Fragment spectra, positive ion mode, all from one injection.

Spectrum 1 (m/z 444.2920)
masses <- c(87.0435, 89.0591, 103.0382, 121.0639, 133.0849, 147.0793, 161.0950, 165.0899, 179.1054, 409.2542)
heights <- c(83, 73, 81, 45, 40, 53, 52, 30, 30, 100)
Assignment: C23H42NO7+; most likely C23H38O7 as [M+NH4]+. No structure assigned. tR 8.8 min.
Peak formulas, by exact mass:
  179.1054: C11H15O2+
  165.0899: C10H13O2+
  161.0950: C11H13O+
  147.0793: C10H11O+
  133.0849: C6H13O3+
  121.0639: C8H9O+
  103.0382: C4H7O3+
  89.0591: C4H9O2+
  87.0435: C4H7O2+

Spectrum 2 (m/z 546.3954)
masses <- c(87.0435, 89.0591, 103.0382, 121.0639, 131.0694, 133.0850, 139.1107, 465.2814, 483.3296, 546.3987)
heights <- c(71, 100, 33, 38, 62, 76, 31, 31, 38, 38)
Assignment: Best ion formula, uncertain: C29H56NO8+. tR 8.9 min.
Possible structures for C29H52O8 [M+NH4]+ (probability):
  CCCCCCCCCc1ccc(OCCOCCOCCOCCOCCOCCOCCO)cc1 (21%)
  not listed (79%)
Peak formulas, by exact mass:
  546.3987: precursor
  483.3296: C27H47O7+ (loss of C2H9NO)
  139.1107: C9H15O+
  131.0694: C6H11O3+
  121.0639: C8H9O+
  103.0382: C4H7O3+
  87.0435: C4H7O2+

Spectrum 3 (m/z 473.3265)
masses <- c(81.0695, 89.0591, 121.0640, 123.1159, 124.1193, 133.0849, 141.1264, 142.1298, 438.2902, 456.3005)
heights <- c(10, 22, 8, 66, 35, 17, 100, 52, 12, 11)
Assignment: C25H46NO7+; most likely C25H42O7 as [M+NH4]+. No structure assigned. What was isolated is the M+1 isotope of that ion. tR 9.0 min.

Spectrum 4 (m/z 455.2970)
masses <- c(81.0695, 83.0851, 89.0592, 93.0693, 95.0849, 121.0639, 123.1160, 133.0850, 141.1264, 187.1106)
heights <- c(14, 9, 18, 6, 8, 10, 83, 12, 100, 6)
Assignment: C25H43O7+; most likely C25H42O7 as [M+H]+. No structure assigned. tR 9.0 min.
Peak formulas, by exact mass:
  187.1106: C13H15O+
  141.1264: C9H17O+
  123.1160: C9H15+
  121.0639: C8H9O+
  95.0849: C7H11+
  93.0693: C7H9+
  83.0851: C6H11+
  81.0695: C6H9+

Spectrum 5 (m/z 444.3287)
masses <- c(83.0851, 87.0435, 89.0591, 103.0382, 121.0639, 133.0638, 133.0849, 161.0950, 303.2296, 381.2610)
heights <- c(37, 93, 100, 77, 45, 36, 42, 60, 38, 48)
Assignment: Tentatively CCCCCCCCc1ccc(OCCOCCOCCOCCOCCO)cc1 or a related isomer (C24H42O6, [M+NH4]+). Class: Phenol ethers. tR 9.1 min.
Peak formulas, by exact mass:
  381.2610: C22H37O5+ (loss of C2H9NO)
  161.0950: C11H13O+
  133.0638: C9H9O+
  121.0639: C8H9O+
  103.0382: C4H7O3+
  87.0435: C4H7O2+
  83.0851: C6H11+

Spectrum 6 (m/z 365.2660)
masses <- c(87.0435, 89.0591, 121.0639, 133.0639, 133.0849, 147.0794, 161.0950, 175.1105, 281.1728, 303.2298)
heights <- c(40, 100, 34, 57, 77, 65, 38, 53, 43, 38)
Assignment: C22H37O4+; most likely C22H36O4 as [M+H]+. No structure assigned. tR 9.2 min.
Peak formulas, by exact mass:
  303.2298: C20H31O2+ (loss of C2H6O2)
  281.1728: C16H25O4+ (loss of C6H12)
  175.1105: C12H15O+ (loss of C10H22O3)
  161.0950: C11H13O+
  147.0794: C10H11O+
  133.0639: C9H9O+
  121.0639: C8H9O+
  87.0435: C4H7O2+

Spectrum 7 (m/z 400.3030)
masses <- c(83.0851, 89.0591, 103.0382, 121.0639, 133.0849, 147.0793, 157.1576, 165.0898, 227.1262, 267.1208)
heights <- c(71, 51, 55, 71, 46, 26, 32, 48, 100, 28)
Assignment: Tentatively CCCCCC(C)(C)c1ccc(OCCOCCOCCOCCO)cc1 or a related isomer (C22H38O5, [M+NH4]+). tR 9.4 min.
Peak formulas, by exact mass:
  227.1262: C12H19O4+ (loss of C10H23NO)
  165.0898: C10H13O2+
  157.1576: C10H21O+
  147.0793: C10H11O+
  121.0639: C8H9O+
  103.0382: C4H7O3+
  83.0851: C6H11+

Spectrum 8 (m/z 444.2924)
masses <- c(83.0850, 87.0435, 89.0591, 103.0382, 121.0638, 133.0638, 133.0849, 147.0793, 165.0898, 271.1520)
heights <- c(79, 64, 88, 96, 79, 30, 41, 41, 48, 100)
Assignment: C23H42NO7+; most likely C23H38O7 as [M+NH4]+. No structure assigned. tR 9.4 min.
Peak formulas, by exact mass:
  271.1520: C14H23O5+ (loss of C9H19NO2)
  165.0898: C10H13O2+
  147.0793: C10H11O+
  133.0849: C6H13O3+
  133.0638: C9H9O+
  121.0638: C8H9O+
  103.0382: C4H7O3+
  89.0591: C4H9O2+
  87.0435: C4H7O2+
  83.0850: C6H11+

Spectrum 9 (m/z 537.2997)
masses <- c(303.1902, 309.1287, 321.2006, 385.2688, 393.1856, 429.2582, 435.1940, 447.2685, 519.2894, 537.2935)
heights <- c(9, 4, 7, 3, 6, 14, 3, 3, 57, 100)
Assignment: Losses from the precursor: H2O to 519.2894. Formula candidates: C27H46NaO9+ (score 0.77, explains 96%). Top candidate: [M+Na]+ of C27H46O9. If C27H46NaO9+: peaks explained: 519.2894 C27H44NaO8+, 447.2685 C24H40NaO6+, 429.2582 C24H38NaO5+, 393.1856 C19H30NaO7+, 385.2688 C23H38NaO3+, 321.2006 C17H30NaO4+, 309.1287 C14H22NaO6+, 303.1902 C17H28NaO3+. tR 9.4 min.

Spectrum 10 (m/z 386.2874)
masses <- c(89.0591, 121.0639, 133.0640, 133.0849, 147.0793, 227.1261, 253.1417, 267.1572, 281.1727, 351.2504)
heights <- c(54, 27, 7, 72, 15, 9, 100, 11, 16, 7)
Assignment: C21H40NO5+; most likely C21H36O5 as [M+NH4]+. No structure assigned. tR 9.4 min.
Peak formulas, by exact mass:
  351.2504: C21H35O4+ (loss of H2O + NH3)
  227.1261: C12H19O4+ (loss of C9H21NO)
  147.0793: C10H11O+
  133.0640: C9H9O+
  121.0639: C8H9O+

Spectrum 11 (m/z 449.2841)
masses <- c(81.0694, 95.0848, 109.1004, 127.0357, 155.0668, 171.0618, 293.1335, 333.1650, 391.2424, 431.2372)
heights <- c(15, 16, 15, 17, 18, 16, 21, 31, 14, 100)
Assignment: Best ion formula, uncertain: C24H42NaO6+. tR 9.5 min.
Peak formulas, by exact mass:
  391.2424: C21H36NaO5+ (loss of C3H6O)
  333.1650: C17H26NaO5+ (loss of C7H16O)
  293.1335: C14H22NaO5+ (loss of C10H20O)
  171.0618: C6H12NaO4+
  155.0668: C6H12NaO3+
  127.0357: C4H8NaO3+
  109.1004: C8H13+
  95.0848: C7H11+
  81.0694: C6H9+

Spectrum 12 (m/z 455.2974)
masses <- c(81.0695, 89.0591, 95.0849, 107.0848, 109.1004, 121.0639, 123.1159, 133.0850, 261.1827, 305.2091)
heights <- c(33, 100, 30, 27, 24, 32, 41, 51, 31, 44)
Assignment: C25H43O7+; most likely C25H42O7 as [M+H]+. No structure assigned. tR 9.5 min.
Peak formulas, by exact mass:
  305.2091: C19H29O3+ (loss of C6H14O4)
  261.1827: C17H25O2+ (loss of C8H18O5)
  123.1159: C9H15+
  121.0639: C8H9O+
  109.1004: C8H13+
  107.0848: C8H11+
  95.0849: C7H11+
  81.0695: C6H9+

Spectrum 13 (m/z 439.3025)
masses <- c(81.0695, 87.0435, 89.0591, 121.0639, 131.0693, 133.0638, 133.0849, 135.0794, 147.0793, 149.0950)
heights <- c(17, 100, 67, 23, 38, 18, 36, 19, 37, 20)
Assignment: The ion is C25H43O6+. A better scan would help confirm this. tR 9.6 min.
Peak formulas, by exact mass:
  149.0950: C10H13O+
  147.0793: C10H11O+
  135.0794: C9H11O+
  133.0638: C9H9O+
  131.0693: C6H11O3+
  121.0639: C8H9O+
  87.0435: C4H7O2+
  81.0695: C6H9+

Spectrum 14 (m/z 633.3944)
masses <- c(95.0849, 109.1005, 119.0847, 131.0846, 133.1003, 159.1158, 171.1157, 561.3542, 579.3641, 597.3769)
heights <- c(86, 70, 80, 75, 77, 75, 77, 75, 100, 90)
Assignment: C36H57O9+; most likely C36H56O9 as [M+H]+. No structure assigned. tR 9.7 min.
Peak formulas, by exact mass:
  579.3641: C36H51O6+ (loss of 3 H2O)
  561.3542: C36H49O5+ (loss of H8O4)
  171.1157: C13H15+
  159.1158: C12H15+
  133.1003: C10H13+
  131.0846: C10H11+
  119.0847: C9H11+
  109.1005: C8H13+
  95.0849: C7H11+

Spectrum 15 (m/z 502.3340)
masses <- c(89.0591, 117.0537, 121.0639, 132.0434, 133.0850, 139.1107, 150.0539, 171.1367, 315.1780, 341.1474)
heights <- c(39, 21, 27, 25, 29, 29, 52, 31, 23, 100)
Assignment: The ion is C26H48NO8+. A better scan would help confirm this. tR 9.7 min.
Peak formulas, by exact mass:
  315.1780: C16H27O6+ (loss of C10H21NO2)
  171.1367: C10H19O2+
  150.0539: C8H8NO2+
  139.1107: C9H15O+
  133.0850: C6H13O3+
  121.0639: C8H9O+
  117.0537: C5H9O3+
  89.0591: C4H9O2+

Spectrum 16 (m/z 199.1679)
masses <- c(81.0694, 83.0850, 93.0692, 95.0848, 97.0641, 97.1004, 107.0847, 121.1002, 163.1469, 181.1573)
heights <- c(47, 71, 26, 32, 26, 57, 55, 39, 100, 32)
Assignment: [M+H]+ of C12H22O2; best candidate, uncertain: 5-Dodecanolide, CCCCCCCC1CCCC(=O)O1. Class: Lactones. tR 9.8 min.
Possible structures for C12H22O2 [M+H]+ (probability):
  5-Dodecanolide, CCCCCCCC1CCCC(=O)O1 (70%)
  gamma-Dodecalactone, CCCCCCCCC1CCC(=O)O1 (5%)
  7-Hexyloxepan-2-one, CCCCCCC1CCCCC(=O)O1 (5%)
  not listed (20%)
Peak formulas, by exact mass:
  181.1573: C12H21O+ (loss of H2O)
  163.1469: C12H19+ (loss of 2 H2O)
  121.1002: C9H13+ (loss of C3H10O2)
  107.0847: C8H11+ (loss of C4H12O2)
  97.1004: C7H13+ (loss of C5H10O2)
  97.0641: C6H9O+ (loss of C6H14O)
  95.0848: C7H11+ (loss of C5H12O2)
  93.0692: C7H9+ (loss of C5H14O2)
  83.0850: C6H11+ (loss of C6H12O2)
  81.0694: C6H9+ (loss of C6H14O2)

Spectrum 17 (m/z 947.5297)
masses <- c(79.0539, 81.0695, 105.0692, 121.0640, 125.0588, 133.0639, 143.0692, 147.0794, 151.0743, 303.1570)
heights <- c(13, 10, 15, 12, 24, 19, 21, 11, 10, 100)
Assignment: By mass alone: 151.0743 C9H11O2+, 143.0692 C7H11O3+, 125.0588 C7H9O2+, 121.0640 C8H9O+, 105.0692 C8H9+, 81.0695 C6H9+, 79.0539 C6H7+. tR 9.9 min.

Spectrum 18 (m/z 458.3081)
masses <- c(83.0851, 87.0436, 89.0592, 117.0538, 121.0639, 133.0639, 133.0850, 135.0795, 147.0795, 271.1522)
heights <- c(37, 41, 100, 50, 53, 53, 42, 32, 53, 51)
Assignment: C24H44NO7+; most likely C24H40O7 as [M+NH4]+. No structure assigned. A better scan would help confirm this. tR 9.9 min.
Peak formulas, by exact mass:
  271.1522: C14H23O5+ (loss of C10H21NO2)
  147.0795: C10H11O+
  135.0795: C9H11O+
  133.0639: C9H9O+
  121.0639: C8H9O+
  117.0538: C5H9O3+
  87.0436: C4H7O2+
  83.0851: C6H11+

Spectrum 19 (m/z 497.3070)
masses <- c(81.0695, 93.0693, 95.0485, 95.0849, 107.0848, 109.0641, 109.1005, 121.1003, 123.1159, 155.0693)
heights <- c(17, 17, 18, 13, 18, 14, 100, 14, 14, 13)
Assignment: C27H45O8+; most likely C27H44O8 as [M+H]+. No structure assigned. tR 10.1 min.
Peak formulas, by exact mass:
  155.0693: C8H11O3+
  123.1159: C9H15+
  121.1003: C9H13+
  109.1005: C8H13+
  109.0641: C7H9O+
  107.0848: C8H11+
  95.0849: C7H11+
  95.0485: C6H7O+
  93.0693: C7H9+
  81.0695: C6H9+

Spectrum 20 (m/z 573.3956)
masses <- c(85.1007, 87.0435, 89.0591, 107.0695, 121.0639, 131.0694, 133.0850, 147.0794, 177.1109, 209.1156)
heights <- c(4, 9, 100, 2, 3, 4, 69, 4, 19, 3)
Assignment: Tentatively CCCCCCCCCc1ccc(OCCOCCOCCOCCOCCOCCOCCOCCO)cc1 or a related isomer (C31H56O9, [M+H]+). Class: Phenol ethers. tR 10.1 min.
Possible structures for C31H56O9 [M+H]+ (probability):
  CCCCCCCCCc1ccc(OCCOCCOCCOCCOCCOCCOCCOCCO)cc1 (24%)
  CCCCCCC(C)(C)c1ccc(OCCOCCOCCOCCOCCOCCOCCOCCO)cc1 (6%)
  CCC(C)CCC(CC)c1ccc(OCCOCCOCCOCCOCCOCCOCCOCCO)cc1 (3%)
  not listed (67%)
Peak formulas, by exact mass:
  87.0435: C4H7O2+
  85.1007: C6H13+

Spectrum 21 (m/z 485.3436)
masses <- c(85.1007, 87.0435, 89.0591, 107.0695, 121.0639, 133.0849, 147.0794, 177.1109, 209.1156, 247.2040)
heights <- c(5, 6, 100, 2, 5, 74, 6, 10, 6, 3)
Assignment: Tentatively CCCCCCCCCc1ccc(OCCOCCOCCOCCOCCOCCO)cc1 or a related isomer (C27H48O7, [M+H]+). Class: Benzene and substituted derivatives. tR 10.1 min.
Possible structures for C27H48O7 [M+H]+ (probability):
  CCCCCCCCCc1ccc(OCCOCCOCCOCCOCCOCCO)cc1 (11%)
  CCCCCCC(C)(C)c1ccc(OCCOCCOCCOCCOCCOCCO)cc1 (11%)
  not listed (78%)
Peak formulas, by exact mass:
  209.1156: C12H17O3+
  147.0794: C10H11O+
  121.0639: C8H9O+
  87.0435: C4H7O2+
  85.1007: C6H13+

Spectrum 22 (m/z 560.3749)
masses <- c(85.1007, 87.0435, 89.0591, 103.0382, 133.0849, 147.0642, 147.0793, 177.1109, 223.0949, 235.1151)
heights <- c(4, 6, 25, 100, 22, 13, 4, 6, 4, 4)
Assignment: Tentatively CCCCCCCCCc1ccc(OCCOCCOCCOCCOCCOCCOCC(=O)O)cc1 or a related isomer (C29H50O9, [M+NH4]+). tR 10.2 min.
Possible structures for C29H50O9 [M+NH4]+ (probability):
  CCCCCCCCCc1ccc(OCCOCCOCCOCCOCCOCCOCC(=O)O)cc1 (29%)
  CCCCCCC(C)(C)c1ccc(OCCOCCOCCOCCOCCOCCOCC(=O)O)cc1 (in silico) (3%)
  not listed (68%)
Peak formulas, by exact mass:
  223.0949: C12H15O4+
  177.1109: C8H17O4+
  147.0793: C10H11O+
  147.0642: C6H11O4+
  133.0849: C6H13O3+
  103.0382: C4H7O3+
  89.0591: C4H9O2+
  87.0435: C4H7O2+
  85.1007: C6H13+

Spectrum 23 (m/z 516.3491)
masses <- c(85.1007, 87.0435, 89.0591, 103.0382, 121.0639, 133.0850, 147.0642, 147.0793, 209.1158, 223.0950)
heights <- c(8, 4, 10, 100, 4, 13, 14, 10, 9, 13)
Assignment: Formula candidates: C27H50NO8+ (score 0.80, explains 97%). If C27H50NO8+: fragments: 223.0950 C12H15O4+, 209.1158 C12H17O3+, 147.0793 C10H11O+, 147.0642 C6H11O4+, 103.0382 C4H7O3+, 87.0435 C4H7O2+, 85.1007 C6H13+. tR 10.2 min.

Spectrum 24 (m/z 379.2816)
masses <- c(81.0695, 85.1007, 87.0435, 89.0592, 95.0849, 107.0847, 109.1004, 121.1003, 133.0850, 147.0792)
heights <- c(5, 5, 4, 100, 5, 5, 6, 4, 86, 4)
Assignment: By mass alone: 133.0850 C6H13O3+, 109.1004 C8H13+, 95.0849 C7H11+, 89.0592 C4H9O2+. tR 10.2 min.

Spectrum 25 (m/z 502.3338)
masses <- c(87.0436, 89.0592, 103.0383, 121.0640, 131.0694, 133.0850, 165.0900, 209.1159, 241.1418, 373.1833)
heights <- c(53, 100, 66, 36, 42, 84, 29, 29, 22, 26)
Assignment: C26H48NO8+; most likely C26H44O8 as [M+NH4]+. No structure assigned. tR 10.3 min.
Possible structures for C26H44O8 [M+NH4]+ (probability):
  CC(C)(C)CC(C)(C)c1ccc(OCCOCCOCCOCCOCCOCC(=O)O)cc1 (43%)
  CCCCCC(C)(C)c1ccc(OCCOCCOCCOCCOCCOCC(=O)O)cc1 (8%)
  CCCCCCCCc1ccc(OCCOCCOCCOCCOCCOCC(=O)O)cc1 (4%)
  not listed (45%)
Peak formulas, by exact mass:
  373.1833: C18H29O8+ (loss of C8H19N)
  241.1418: C13H21O4+
  209.1159: C12H17O3+
  165.0900: C10H13O2+
  133.0850: C6H13O3+
  131.0694: C6H11O3+
  121.0640: C8H9O+
  103.0383: C4H7O3+
  89.0592: C4H9O2+
  87.0436: C4H7O2+

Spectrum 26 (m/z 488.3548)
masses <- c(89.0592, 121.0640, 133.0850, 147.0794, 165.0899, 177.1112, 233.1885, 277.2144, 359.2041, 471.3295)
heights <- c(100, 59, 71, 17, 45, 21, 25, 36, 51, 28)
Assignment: Likely CC(C)(C)CC(C)(C)c1ccc(OCCOCCOCCOCCOCCOCCO)cc1 (C26H46O7, [M+NH4]+). Class: Benzene and substituted derivatives. tR 10.3 min.
Possible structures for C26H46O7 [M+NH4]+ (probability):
  CC(C)(C)CC(C)(C)c1ccc(OCCOCCOCCOCCOCCOCCO)cc1 (77%)
  not listed (23%)
Peak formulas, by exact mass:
  471.3295: C26H47O7+ (loss of NH3)
  359.2041: C18H31O7+ (loss of C8H19N)
  233.1885: C16H25O+
  165.0899: C10H13O2+
  147.0794: C10H11O+
  121.0640: C8H9O+

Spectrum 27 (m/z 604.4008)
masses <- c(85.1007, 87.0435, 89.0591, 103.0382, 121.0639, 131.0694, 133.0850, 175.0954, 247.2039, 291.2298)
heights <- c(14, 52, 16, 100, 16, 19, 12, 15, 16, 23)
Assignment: Tentatively CCCCCCCCCc1ccc(OCCOCCOCCOCCOCCOCCOCCOCC(=O)O)cc1 or a related isomer (C31H54O10, [M+NH4]+). Class: Phenol ethers. tR 10.5 min.
Possible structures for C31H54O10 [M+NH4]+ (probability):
  CCCCCCCCCc1ccc(OCCOCCOCCOCCOCCOCCOCCOCC(=O)O)cc1 (39%)
  CCC(C)CCC(CC)c1ccc(OCCOCCOCCOCCOCCOCCOCCOCC(=O)O)cc1 (5%)
  CCCCCCC(C)(C)c1ccc(OCCOCCOCCOCCOCCOCCOCCOCC(=O)O)cc1 (in silico) (3%)
  not listed (53%)
Peak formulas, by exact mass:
  291.2298: C19H31O2+
  247.2039: C17H27O+
  175.0954: C8H15O4+
  133.0850: C6H13O3+
  131.0694: C6H11O3+
  121.0639: C8H9O+
  103.0382: C4H7O3+
  89.0591: C4H9O2+
  87.0435: C4H7O2+
  85.1007: C6H13+

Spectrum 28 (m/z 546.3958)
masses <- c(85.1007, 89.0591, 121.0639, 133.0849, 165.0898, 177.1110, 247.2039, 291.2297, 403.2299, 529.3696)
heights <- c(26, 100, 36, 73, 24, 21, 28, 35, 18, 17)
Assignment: Tentatively CCCCCCCCCc1ccc(OCCOCCOCCOCCOCCOCCOCCO)cc1 or a related isomer (C29H52O8, [M+NH4]+). Class: Benzene and substituted derivatives. tR 10.5 min.
Possible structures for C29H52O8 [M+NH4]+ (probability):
  CCCCCCCCCc1ccc(OCCOCCOCCOCCOCCOCCOCCO)cc1 (22%)
  CCCCCCC(C)(C)c1ccc(OCCOCCOCCOCCOCCOCCOCCO)cc1 (18%)
  not listed (60%)
Peak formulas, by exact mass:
  529.3696: C29H53O8+ (loss of NH3)
  403.2299: C20H35O8+ (loss of C9H21N)
  291.2297: C19H31O2+
  247.2039: C17H27O+
  165.0898: C10H13O2+
  121.0639: C8H9O+
  85.1007: C6H13+

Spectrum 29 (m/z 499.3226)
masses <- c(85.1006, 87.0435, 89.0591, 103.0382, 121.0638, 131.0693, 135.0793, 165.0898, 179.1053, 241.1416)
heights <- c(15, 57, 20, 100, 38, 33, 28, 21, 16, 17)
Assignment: [M+H]+ of C27H46O8; best candidate, uncertain: CCCCCCCCCc1ccc(OCCOCCOCCOCCOCCOCC(=O)O)cc1. tR 10.5 min.
Possible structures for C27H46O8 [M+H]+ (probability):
  CCCCCCCCCc1ccc(OCCOCCOCCOCCOCCOCC(=O)O)cc1 (57%)
  not listed (43%)
Peak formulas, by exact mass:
  241.1416: C13H21O4+
  179.1053: C11H15O2+
  165.0898: C10H13O2+
  135.0793: C9H11O+
  131.0693: C6H11O3+
  121.0638: C8H9O+
  103.0382: C4H7O3+
  87.0435: C4H7O2+
  85.1006: C6H13+

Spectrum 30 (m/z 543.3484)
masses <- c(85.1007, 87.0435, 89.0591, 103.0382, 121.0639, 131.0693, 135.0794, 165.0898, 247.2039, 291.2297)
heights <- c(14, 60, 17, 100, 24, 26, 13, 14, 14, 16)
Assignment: Best ion formula, uncertain: C29H51O9+. tR 10.5 min.
Peak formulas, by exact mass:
  291.2297: C19H31O2+
  247.2039: C17H27O+
  165.0898: C10H13O2+
  135.0794: C9H11O+
  131.0693: C6H11O3+
  121.0639: C8H9O+
  103.0382: C4H7O3+
  89.0591: C4H9O2+
  87.0435: C4H7O2+
  85.1007: C6H13+

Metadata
Source given for the study: environmental samples
MS platform: Q Exactive
Preparation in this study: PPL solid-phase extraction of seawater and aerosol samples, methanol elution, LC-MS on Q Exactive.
This injection: time: bloom 3; extract: PPL solid-phase extraction, methanol elution
Study: IIN - MART2018 Sea Spray Aerosol
Accession: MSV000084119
